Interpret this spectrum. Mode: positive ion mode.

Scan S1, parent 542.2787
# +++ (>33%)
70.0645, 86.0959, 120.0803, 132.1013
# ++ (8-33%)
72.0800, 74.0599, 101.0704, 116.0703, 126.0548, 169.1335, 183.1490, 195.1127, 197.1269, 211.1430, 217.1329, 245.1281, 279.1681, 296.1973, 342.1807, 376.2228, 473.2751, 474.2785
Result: Fragments with one fitting formula: 169.1335 C9H17N2O+, 126.0548 C6H8NO2+, 116.0703 C5H10NO2+, 101.0704 C4H9N2O+, 86.0959 C5H12N+, 74.0599 C3H8NO+, 72.0800 C4H10N+, 70.0645 C4H8N+. Commonly read as 86.0959 (leucine or isoleucine immonium), 70.0645 (proline immonium), though other structures fit. Retention time: 8.1 min.

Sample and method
Organism: Burkholderia
MS platform: impact
Time: 48 h
Strain: Burkholderia thailandensis E264
Extract: solid-phase extraction
Medium: LB
Data set: Burkholderia trimethoprim LB
Accession: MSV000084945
